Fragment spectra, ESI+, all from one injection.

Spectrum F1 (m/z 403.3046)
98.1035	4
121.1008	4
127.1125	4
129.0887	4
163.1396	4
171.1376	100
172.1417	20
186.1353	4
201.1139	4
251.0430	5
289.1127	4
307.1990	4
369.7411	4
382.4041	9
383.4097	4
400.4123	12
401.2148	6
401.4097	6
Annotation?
Best ion formula, uncertain: C22H43O6+. Confidence 0.65. Observed at 446 s.
Chance of each structure for C22H42O6 [M+H]+: 15% Triethylene glycol bis(2-ethylhexanoate), CCCCC(CC)C(=O)OCCOCCOCCOC(=O)C(CC)CCCC; 3% 2-[2-[2-(2-ethylhexanoyloxy)ethoxy]ethoxy]ethyl octanoate, CCCCCCCC(=O)OCCOCCOCCOC(=O)C(CC)CCCC; 82% not listed
Fragment ions: m/z 121.1008 C9H13+; m/z 171.1376 C10H19O2+

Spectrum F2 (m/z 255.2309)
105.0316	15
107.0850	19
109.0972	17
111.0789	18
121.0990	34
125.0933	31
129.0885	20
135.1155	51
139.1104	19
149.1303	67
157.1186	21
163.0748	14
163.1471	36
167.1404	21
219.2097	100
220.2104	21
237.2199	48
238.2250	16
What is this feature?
Ion formula C16H31O2+; adduct and structure open. A better scan would help confirm this. Confidence 0.92. Observed at 432 s.
Fragment ions: m/z 107.0850 C8H11+; m/z 111.0789 C7H11O+; m/z 121.0990 C9H13+; m/z 129.0885 C7H13O2+; m/z 135.1155 C10H15+; m/z 139.1104 C9H15O+; m/z 167.1404 C11H19O+ (C5H12O lost); m/z 219.2097 C16H27+ (2 H2O lost); m/z 237.2199 C16H29O+ (H2O lost)

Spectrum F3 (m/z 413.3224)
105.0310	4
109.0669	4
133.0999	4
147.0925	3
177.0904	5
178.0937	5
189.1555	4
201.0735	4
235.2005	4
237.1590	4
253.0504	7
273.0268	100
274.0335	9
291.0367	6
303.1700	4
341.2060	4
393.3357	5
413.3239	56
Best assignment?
Best ion formula, uncertain: C22H46NaO5+. Another ion of the same compound would help confirm this. Observed at 445 s.

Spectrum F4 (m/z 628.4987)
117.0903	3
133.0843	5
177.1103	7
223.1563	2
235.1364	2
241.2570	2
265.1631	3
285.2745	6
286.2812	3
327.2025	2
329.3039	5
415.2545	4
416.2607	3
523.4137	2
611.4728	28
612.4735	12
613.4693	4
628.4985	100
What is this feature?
Tentatively CCCCCCCCCCCCCCOCCOCCOCCOCCOCCOCCOCCOCCOCCO or a related isomer (C32H66O10, [M+NH4]+). Likely class: Organooxygen compounds. Confidence 0.50. Observed at 436 s.
Chance of each structure for C32H66O10 [M+NH4]+: 50% CCCCCCCCCCCCCCOCCOCCOCCOCCOCCOCCOCCOCCOCCO; 50% not listed
Fragment ions: m/z 117.0903 C6H13O2+; m/z 133.0843 C6H13O3+; m/z 177.1103 C8H17O4+; m/z 265.1631 C12H25O6+; m/z 285.2745 C18H37O2+; m/z 329.3039 C20H41O3+; m/z 415.2545 C18H39O10+; m/z 523.4137 C28H59O8+; m/z 611.4728 C32H67O10+ (NH3 lost); m/z 628.4985 precursor

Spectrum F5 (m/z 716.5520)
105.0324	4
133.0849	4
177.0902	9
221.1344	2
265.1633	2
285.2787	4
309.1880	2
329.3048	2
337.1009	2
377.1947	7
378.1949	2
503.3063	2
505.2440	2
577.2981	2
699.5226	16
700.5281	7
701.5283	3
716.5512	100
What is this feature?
C36H78NO12+; most likely C36H74O12 as [M+NH4]+. No structure assigned. A better scan would help confirm this. Confidence 0.74. Observed at 435 s.
Chance of each structure for C36H74O12 [M+NH4]+: 27% CCCCCCCCCCCCCCOCCOCCOCCOCCOCCOCCOCCOCCOCCOCCOCCO; 73% not listed
Fragment ions: m/z 105.0324 C7H5O+; m/z 133.0849 C6H13O3+; m/z 177.0902 C11H13O2+; m/z 265.1633 C12H25O6+; m/z 285.2787 C18H37O2+; m/z 309.1880 C14H29O7+; m/z 329.3048 C20H41O3+; m/z 503.3063 C22H47O12+; m/z 699.5226 C36H75O12+ (NH3 lost); m/z 716.5512 precursor

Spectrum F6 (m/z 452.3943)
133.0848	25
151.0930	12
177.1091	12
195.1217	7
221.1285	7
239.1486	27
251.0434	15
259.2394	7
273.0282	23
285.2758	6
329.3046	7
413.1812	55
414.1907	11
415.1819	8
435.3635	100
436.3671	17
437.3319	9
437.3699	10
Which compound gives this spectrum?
C24H54NO6+; most likely C24H50O6 as [M+NH4]+. No structure assigned. Likely class: Organooxygen compounds. A better scan would help confirm this. Confidence 0.91. Observed at 443 s.
Chance of each structure for C24H50O6 [M+NH4]+: 47% CCCCCCCCCCCCCCOCCOCCOCCOCCOCCO; 53% not listed
Fragment ions: m/z 195.1217 C8H19O5+; m/z 239.1486 C10H23O6+; m/z 435.3635 C24H51O6+ (NH3 lost)

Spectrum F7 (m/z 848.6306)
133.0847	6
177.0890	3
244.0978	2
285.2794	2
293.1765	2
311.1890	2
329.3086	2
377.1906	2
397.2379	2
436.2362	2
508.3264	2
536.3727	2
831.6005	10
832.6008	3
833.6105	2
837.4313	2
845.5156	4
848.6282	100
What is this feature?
Ion formula C42H90NO15+; adduct and structure open. Likely class: Organooxygen compounds. A better scan would help confirm this. Confidence 0.91. Observed at 432 s.
Fragment ions: m/z 133.0847 C6H13O3+; m/z 177.0890 C11H13O2+; m/z 244.0978 C14H14NO3+; m/z 285.2794 C18H37O2+; m/z 831.6005 C42H87O15+ (NH3 lost); m/z 832.6008 C41H86NO15+ (CH4 lost); m/z 848.6282 precursor

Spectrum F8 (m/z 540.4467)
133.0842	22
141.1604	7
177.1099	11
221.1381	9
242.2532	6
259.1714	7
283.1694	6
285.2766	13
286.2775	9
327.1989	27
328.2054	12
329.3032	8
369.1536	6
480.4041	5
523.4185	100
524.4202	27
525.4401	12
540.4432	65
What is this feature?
Tentatively CCCCCCCCCCCCCCOCCOCCOCCOCCOCCOCCOCCO or a related isomer (C28H58O8, [M+NH4]+). Confidence 0.60. Observed at 441 s.
Chance of each structure for C28H58O8 [M+NH4]+: 60% CCCCCCCCCCCCCCOCCOCCOCCOCCOCCOCCOCCO; 40% not listed
Fragment ions: m/z 285.2766 C18H37O2+; m/z 327.1989 C14H31O8+; m/z 523.4185 C28H59O8+ (NH3 lost); m/z 540.4432 precursor

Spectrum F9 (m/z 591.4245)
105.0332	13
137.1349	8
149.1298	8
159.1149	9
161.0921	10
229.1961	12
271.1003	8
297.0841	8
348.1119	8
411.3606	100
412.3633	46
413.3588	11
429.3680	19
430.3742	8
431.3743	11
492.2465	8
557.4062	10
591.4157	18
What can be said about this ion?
C35H59O7+; most likely C35H58O7 as [M+H]+. No structure assigned. A better scan would help confirm this. Confidence 0.75. Observed at 436 s.
Chance of each structure for C35H58O7 [M+H]+: 33% CCC(CCC(C)C1CCC2C3C(=O)C=C4CC(OC5OC(CO)C(O)C(O)C5O)CCC4(C)C3CCC12C)C(C)C; 67% not listed
Fragment ions: m/z 105.0332 C7H5O+; m/z 149.1298 C11H17+; m/z 159.1149 C12H15+; m/z 229.1961 C17H25+; m/z 411.3606 C29H47O+; m/z 413.3588 C25H49O4+; m/z 429.3680 C29H49O2+; m/z 431.3743 C25H51O5+; m/z 591.4157 precursor

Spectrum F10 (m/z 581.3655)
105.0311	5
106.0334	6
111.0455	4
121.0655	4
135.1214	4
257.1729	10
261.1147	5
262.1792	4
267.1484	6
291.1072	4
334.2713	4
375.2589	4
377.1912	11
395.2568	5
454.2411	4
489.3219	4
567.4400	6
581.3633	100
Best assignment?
Best ion formula, uncertain: C30H54NaO9+. Another ion of the same compound would help confirm this. Observed at 428 s.

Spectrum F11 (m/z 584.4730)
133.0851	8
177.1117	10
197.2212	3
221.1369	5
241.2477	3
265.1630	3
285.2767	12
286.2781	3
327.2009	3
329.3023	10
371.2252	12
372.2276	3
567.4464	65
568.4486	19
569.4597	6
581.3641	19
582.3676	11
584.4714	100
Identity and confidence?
C30H66NO9+; most likely C30H62O9 as [M+NH4]+. No structure assigned. Likely class: Organooxygen compounds. Confidence 0.89. Observed at 439 s.
Chance of each structure for C30H62O9 [M+NH4]+: 51% CCCCCCCCCCCCCCOCCOCCOCCOCCOCCOCCOCCOCCO; 49% not listed
Fragment ions: m/z 133.0851 C6H13O3+; m/z 177.1117 C8H17O4+; m/z 221.1369 C10H21O5+; m/z 265.1630 C12H25O6+; m/z 285.2767 C18H37O2+; m/z 327.2009 C14H31O8+; m/z 371.2252 C16H35O9+; m/z 567.4464 C30H63O9+ (NH3 lost); m/z 584.4714 precursor

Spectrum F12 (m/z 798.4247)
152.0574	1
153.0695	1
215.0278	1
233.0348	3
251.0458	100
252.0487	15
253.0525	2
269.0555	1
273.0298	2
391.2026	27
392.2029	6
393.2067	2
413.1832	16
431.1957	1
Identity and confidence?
[2M+NH4]+ of C22H31O4P; probably Isodecyl diphenyl phosphate, CC(C)CCCCCCCOP(=O)(Oc1ccccc1)Oc1ccccc1 or a near isomer. Another ion of the same compound would help confirm this. Confidence 0.72. Observed at 447 s.

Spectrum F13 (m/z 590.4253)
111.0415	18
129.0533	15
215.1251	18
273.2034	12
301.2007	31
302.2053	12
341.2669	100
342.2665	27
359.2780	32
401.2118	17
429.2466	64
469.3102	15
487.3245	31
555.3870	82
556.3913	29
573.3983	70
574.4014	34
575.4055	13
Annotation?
C31H60NO9+; most likely C31H56O9 as [M+NH4]+. No structure assigned. Confidence 0.79. Observed at 454 s.
Fragment ions: m/z 111.0415 C6H7O2+; m/z 129.0533 C6H9O3+; m/z 215.1251 C11H19O4+; m/z 273.2034 C15H29O4+; m/z 301.2007 C16H29O5+; m/z 341.2669 C20H37O4+; m/z 359.2780 C20H39O5+; m/z 487.3245 C26H47O8+; m/z 555.3870 C31H55O8+ (H2O + NH3 lost); m/z 573.3983 C31H57O9+ (NH3 lost)

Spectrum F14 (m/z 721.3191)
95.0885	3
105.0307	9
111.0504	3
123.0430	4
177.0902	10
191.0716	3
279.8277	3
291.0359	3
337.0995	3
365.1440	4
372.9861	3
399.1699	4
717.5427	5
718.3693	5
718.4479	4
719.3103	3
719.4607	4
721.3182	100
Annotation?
Best ion formula, uncertain: C38H50NaO12+. A better scan would help confirm this. Observed at 437 s.

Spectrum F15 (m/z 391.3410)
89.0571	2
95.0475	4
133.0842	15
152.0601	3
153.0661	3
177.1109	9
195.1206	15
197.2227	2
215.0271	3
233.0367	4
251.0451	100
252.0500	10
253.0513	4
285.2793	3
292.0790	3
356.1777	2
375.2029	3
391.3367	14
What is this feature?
C22H47O5+; most likely C22H46O5 as [M+H]+. No structure assigned. Much of the strong signal is not assigned to this ion. Observed at 443 s.

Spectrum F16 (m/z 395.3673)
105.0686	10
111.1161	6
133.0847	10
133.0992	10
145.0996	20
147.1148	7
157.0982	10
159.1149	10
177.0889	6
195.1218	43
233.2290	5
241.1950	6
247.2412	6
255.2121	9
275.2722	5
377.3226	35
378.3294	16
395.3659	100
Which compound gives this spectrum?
Best ion formula, uncertain: C29H47+. A better scan would help confirm this. Observed at 422 s.

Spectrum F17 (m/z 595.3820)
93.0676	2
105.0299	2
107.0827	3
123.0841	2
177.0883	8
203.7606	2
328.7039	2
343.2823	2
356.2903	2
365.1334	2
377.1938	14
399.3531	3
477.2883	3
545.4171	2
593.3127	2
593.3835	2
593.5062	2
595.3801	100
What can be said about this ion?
C31H56NaO9+; most likely C31H56O9 as [M+Na]+. No structure assigned. Another ion of the same compound would help confirm this. Confidence 0.76. Observed at 452 s.
Fragment ions: m/z 105.0299 C5H6NaO+; m/z 343.2823 C20H39O4+; m/z 377.1938 C19H30NaO6+; m/z 399.3531 C26H48NaO+; m/z 595.3801 precursor

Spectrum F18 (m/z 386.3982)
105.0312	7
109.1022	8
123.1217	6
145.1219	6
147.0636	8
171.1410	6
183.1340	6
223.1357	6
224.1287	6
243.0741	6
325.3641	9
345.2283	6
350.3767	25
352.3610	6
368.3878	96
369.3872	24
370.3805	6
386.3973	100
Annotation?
Best ion formula, uncertain: C24H52NO2+. Confidence 0.81. Observed at 426 s.
Fragment ions: m/z 109.1022 C8H13+; m/z 145.1219 C8H17O2+; m/z 350.3767 C24H48N+ (2 H2O lost); m/z 368.3878 C24H50NO+ (H2O lost); m/z 386.3973 precursor

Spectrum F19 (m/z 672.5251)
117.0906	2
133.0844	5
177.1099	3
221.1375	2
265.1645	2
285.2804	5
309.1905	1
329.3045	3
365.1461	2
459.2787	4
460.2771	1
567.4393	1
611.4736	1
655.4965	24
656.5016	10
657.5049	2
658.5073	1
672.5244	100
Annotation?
Tentatively CCCCCCCCCCCCCCOCCOCCOCCOCCOCCOCCOCCOCCOCCOCCO or a related isomer (C34H70O11, [M+NH4]+). Likely class: Organooxygen compounds. Confidence 0.52. Observed at 435 s.
Chance of each structure for C34H70O11 [M+NH4]+: 52% CCCCCCCCCCCCCCOCCOCCOCCOCCOCCOCCOCCOCCOCCOCCO; 48% not listed
Fragment ions: m/z 117.0906 C6H13O2+; m/z 133.0844 C6H13O3+; m/z 177.1099 C8H17O4+; m/z 221.1375 C10H21O5+; m/z 265.1645 C12H25O6+; m/z 285.2804 C18H37O2+; m/z 309.1905 C14H29O7+; m/z 329.3045 C20H41O3+; m/z 459.2787 C20H43O11+; m/z 460.2771 C19H42NO11+; m/z 567.4393 C30H63O9+; m/z 611.4736 C32H67O10+ (C2H7NO lost); m/z 655.4965 C34H71O11+ (NH3 lost); m/z 672.5244 precursor

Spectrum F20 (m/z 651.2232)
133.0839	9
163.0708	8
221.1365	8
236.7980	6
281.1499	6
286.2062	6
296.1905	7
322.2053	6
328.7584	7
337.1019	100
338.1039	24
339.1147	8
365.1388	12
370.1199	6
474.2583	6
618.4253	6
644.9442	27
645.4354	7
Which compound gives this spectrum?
Best ion formula, uncertain: C36H36NaO10+. A better scan would help confirm this. Confidence 0.88. Observed at 421 s.
Fragment ions: m/z 163.0708 C8H12NaO2+

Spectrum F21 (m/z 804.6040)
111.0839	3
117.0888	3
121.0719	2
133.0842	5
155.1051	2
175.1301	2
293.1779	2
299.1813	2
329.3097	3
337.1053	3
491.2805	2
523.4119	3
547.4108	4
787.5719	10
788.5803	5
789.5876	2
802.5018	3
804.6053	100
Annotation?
Ion formula C40H86NO14+; adduct and structure open. A better scan would help confirm this. Confidence 0.91. Observed at 433 s.
Fragment ions: m/z 117.0888 C6H13O2+; m/z 133.0842 C6H13O3+; m/z 155.1051 C9H15O2+; m/z 175.1301 C9H19O3+; m/z 523.4119 C28H59O8+; m/z 787.5719 C40H83O14+ (NH3 lost); m/z 804.6053 precursor

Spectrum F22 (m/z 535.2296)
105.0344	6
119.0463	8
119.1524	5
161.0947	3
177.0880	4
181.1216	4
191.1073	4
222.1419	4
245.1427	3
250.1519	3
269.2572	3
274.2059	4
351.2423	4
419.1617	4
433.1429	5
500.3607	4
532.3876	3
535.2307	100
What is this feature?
Best ion formula, uncertain: C29H36NaO8+. Another ion of the same compound would help confirm this. Observed at 422 s.

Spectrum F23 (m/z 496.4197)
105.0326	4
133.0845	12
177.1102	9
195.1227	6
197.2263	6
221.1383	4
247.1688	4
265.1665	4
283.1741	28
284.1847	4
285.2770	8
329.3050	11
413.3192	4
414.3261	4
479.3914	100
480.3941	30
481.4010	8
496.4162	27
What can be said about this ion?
Best ion formula, uncertain: C26H58NO7+. Another ion of the same compound would help confirm this. Confidence 0.71. Observed at 442 s.
Fragment ions: m/z 195.1227 C8H19O5+; m/z 197.2263 C14H29+; m/z 247.1688 C16H23O2+; m/z 283.1741 C12H27O7+; m/z 479.3914 C26H55O7+ (NH3 lost); m/z 496.4162 precursor

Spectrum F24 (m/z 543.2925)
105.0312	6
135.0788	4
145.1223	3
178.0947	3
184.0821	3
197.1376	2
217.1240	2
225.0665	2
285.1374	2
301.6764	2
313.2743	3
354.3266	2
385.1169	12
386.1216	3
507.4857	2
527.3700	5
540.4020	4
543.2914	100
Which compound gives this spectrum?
Best ion formula, uncertain: C29H44NaO8+. Another ion of the same compound would help confirm this. Observed at 456 s.

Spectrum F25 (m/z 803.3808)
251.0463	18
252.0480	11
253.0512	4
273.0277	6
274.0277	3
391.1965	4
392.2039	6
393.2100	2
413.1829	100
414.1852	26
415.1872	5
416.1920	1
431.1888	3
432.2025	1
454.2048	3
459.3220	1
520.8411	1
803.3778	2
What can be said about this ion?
Best ion formula, uncertain: C44H62NaO8P2+. Confidence 0.65. Observed at 447 s.

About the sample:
Source: Homo sapiens
Acquired on: maXis
Study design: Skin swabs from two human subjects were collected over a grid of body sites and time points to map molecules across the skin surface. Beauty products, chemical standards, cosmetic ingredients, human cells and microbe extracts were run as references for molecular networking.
Sample: material: skin swab
Dataset: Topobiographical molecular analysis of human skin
